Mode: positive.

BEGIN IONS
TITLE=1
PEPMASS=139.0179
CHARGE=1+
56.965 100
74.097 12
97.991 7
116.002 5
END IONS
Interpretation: Reads as inorganic or metal-containing ion. Estimated probability 0.80. tR 3.1 min.

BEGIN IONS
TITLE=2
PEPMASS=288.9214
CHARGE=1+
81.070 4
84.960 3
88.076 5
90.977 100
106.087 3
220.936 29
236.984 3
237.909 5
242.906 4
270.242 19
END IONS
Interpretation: Reads as inorganic or metal-containing ion. This scan alone may not settle the call. Estimated probability 0.77. tR 3.2 min.

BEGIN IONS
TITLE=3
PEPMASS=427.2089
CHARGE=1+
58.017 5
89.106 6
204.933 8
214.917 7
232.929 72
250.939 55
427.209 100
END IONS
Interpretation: Tentative composition C20H36KO7+. Another ion of the same compound would help confirm this. Much of the strong signal is not assigned to this ion. tR 3.2 min.

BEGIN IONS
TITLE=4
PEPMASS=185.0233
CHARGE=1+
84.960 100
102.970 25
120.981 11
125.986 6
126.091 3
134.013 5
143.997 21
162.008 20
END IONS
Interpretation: Probably not a sample metabolite as such: calcium adduct ion, CaC5H9N2O3+. Estimated probability 0.93. tR 3.2 min.

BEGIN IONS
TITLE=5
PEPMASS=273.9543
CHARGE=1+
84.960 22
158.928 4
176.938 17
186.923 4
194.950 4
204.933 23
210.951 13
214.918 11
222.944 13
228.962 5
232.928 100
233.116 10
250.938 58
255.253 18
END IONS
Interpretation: Reads as inorganic or metal-containing ion. Estimated probability 0.80. tR 3.2 min.

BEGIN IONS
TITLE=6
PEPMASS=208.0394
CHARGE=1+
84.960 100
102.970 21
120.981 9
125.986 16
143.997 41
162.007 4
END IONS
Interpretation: Probably not a sample metabolite as such: calcium adduct ion, CaC7H10N3O2+. Estimated probability 0.80. tR 3.2 min.

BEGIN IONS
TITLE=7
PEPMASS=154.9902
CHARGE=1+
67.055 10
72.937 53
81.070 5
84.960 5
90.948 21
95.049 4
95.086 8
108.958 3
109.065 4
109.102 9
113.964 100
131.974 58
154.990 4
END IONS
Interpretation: Reads as inorganic or metal-containing ion. Estimated probability 0.80. tR 3.2 min.

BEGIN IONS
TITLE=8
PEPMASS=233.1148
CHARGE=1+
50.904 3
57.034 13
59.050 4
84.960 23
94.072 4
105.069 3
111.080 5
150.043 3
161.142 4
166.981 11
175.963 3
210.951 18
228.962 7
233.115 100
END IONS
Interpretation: Reads as inorganic or metal-containing ion. This scan alone may not settle the call. Estimated probability 0.78. tR 3.3 min.

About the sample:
Acquired on: Q Exactive
Run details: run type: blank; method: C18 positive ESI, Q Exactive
Study: Amerindians UrbanizationGradient
Keywords: feces, urine, skin, urban
